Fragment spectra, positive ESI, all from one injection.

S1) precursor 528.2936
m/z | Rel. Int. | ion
95.0853 | 0.073 | C7H11+
113.0962 | 0.140 | C7H13O+
139.1120 | 0.086 | C9H15O+
147.1165 | 0.077 | C11H15+
184.0731 | 0.170 | C5H15NO4P+
185.1167 | 0.119 | C10H17O3+
189.1122 | 0.080 | C9H17O4+
203.1283 | 0.132 | C10H19O4+
241.1422 | 0.076 | 
259.1554 | 0.111 | 
277.2166 | 0.580 | C18H29O2+
295.2264 | 0.357 | C18H31O3+
333.2409 | 0.117 | 
351.2523 | 0.218 | C21H35O4+
369.2176 | 0.075 | C20H34O4P+
369.2636 | 0.422 | C21H37O5+
387.2270 | 0.091 | 
387.2734 | 1.000 | C21H39O6+
Call: Best ion formula, uncertain: C23H47NO10P+. Elutes at 12.4 min.

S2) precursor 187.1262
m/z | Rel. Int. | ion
55.9346 | 0.047 | 
83.0855 | 0.134 | C6H11+
88.0215 | 0.968 | C3H6NS+ (loss of C6H13N)
105.0479 | 0.094 | C3H9N2S+ (loss of C6H10)
145.1338 | 0.063 | 
152.1936 | 0.051 | 
187.1263 | 1.000 | C9H19N2S+ precursor
Call: [M+H]+ of C9H18N2S, probably 3-cyclohexyl-1,1-dimethylthiourea, CN(C)C(=S)NC1CCCCC1. Elutes at 12.4 min.
Structure candidates for C9H18N2S [M+H]+, most likely first: 3-cyclohexyl-1,1-dimethylthiourea, CN(C)C(=S)NC1CCCCC1: 74%; none of these: 26%

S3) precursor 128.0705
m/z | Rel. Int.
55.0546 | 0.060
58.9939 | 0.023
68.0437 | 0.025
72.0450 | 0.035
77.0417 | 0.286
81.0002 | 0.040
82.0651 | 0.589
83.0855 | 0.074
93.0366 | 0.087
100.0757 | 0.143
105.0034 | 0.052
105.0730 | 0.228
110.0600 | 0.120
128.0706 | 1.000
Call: Precursor loses H2O to 110.0600, CO to 100.0757, CH2O2 to 82.0651. Small ions: 110.0600 C6H8NO+, 100.0757 C5H10NO+, 82.0651 C5H8N+, 55.0546 C4H7+. Elutes at 12.4 min.

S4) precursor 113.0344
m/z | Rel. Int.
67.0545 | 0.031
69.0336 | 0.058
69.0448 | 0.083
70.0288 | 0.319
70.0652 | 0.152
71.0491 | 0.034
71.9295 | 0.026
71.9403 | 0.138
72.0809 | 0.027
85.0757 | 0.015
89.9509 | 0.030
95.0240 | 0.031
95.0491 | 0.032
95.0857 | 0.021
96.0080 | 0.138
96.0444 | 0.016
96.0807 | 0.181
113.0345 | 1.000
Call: Tentatively Uracil, O=c1cc[nH]c(=O)[nH]1 (C4H4N2O2, [M+H]+). Elutes at 12.4 min.

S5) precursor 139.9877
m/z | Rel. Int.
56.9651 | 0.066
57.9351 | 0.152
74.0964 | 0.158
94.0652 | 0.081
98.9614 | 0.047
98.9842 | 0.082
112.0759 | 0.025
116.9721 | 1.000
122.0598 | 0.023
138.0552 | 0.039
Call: Reads as inorganic or metal-containing ion. Elutes at 12.4 min.

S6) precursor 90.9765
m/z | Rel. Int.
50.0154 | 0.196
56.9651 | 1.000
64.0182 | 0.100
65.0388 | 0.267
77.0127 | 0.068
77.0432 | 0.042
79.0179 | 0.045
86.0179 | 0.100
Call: Unassigned. Elutes at 12.4 min.

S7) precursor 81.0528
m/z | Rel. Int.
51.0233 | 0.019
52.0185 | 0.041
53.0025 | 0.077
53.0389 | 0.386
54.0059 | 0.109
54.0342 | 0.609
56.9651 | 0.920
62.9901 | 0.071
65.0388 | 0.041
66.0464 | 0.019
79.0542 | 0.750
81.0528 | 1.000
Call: Unknown. Elutes at 12.5 min.

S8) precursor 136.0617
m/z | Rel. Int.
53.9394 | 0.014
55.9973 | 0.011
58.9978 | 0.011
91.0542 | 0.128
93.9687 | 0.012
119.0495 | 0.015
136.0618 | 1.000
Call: Best ion formula, uncertain: C5H6N5+. Elutes at 12.5 min.

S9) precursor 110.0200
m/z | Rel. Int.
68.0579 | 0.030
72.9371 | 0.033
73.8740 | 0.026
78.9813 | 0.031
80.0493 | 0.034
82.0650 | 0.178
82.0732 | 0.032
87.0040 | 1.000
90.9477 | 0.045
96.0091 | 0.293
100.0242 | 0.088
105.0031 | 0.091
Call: Likely magnesium adduct ion: MgC2H4N3O+. This scan alone may not settle the call. Elutes at 12.5 min.

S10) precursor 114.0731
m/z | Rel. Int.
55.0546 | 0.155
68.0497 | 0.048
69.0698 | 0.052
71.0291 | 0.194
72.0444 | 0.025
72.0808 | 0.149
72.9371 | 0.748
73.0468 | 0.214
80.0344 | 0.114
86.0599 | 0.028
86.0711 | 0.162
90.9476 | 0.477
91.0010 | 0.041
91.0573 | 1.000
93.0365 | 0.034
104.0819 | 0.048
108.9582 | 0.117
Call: No annotation. Elutes at 12.5 min.

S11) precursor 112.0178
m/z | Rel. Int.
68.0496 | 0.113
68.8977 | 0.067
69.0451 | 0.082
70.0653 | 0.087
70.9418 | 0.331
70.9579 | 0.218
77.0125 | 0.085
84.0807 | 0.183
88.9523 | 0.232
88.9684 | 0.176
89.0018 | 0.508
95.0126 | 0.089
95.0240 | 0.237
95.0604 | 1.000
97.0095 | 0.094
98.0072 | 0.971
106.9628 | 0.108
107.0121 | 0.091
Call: Unknown. Elutes at 12.5 min.

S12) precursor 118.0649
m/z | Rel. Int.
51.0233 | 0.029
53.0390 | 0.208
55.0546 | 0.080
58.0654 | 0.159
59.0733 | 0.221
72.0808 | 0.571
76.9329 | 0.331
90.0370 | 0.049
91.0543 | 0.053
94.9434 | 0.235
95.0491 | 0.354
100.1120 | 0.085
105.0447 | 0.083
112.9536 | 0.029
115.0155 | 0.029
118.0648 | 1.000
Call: Ion formula C8H8N+; adduct and structure open. Elutes at 12.5 min.

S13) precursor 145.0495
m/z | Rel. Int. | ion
53.0388 | 0.051 | C4H5+ (loss of C2H4O4)
55.0182 | 0.037 | 
57.0338 | 0.035 | 
58.0654 | 0.023 | 
62.9292 | 0.065 | 
71.0492 | 0.282 | C4H7O+ (loss of C2H2O3)
81.0333 | 0.089 | C5H5O+ (loss of CH2O2 + H2O)
85.0284 | 0.080 | C4H5O2+ (loss of C2H4O2)
97.0076 | 0.076 | 
99.0440 | 0.957 | C5H7O2+ (loss of CH2O2)
100.1119 | 0.029 | 
117.0697 | 0.033 | 
121.9661 | 0.474 | 
122.0192 | 1.000 | 
127.0389 | 0.279 | C6H7O3+ (loss of H2O)
145.0495 | 0.214 | C6H9O4+ precursor
Call: Ion formula C6H9O4+; adduct and structure open. Elutes at 12.5 min.

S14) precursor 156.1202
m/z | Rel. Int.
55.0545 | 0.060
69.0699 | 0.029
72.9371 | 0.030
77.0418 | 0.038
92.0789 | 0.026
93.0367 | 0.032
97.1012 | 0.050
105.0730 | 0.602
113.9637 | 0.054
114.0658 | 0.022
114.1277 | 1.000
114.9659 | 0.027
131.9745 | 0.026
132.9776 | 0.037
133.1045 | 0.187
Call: Unassigned. Elutes at 12.5 min.

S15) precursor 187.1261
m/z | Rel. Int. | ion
75.9160 | 0.048 | 
83.0854 | 0.111 | C6H11+
88.0215 | 1.000 | C3H6NS+ (loss of C6H13N)
126.9948 | 0.079 | 
142.0688 | 0.061 | C7H12NS+ (loss of C2H7N)
159.1177 | 0.051 | 
187.1265 | 0.803 | C9H19N2S+ precursor
Call: [M+H]+ of C9H18N2S, probably 3-cyclohexyl-1,1-dimethylthiourea, CN(C)C(=S)NC1CCCCC1. Elutes at 12.5 min.
Structure candidates for C9H18N2S [M+H]+, most likely first: 3-cyclohexyl-1,1-dimethylthiourea, CN(C)C(=S)NC1CCCCC1: 74%; none of these: 26%

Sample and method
Sample origin: Homo sapiens
Material: vaginal fluid
Method: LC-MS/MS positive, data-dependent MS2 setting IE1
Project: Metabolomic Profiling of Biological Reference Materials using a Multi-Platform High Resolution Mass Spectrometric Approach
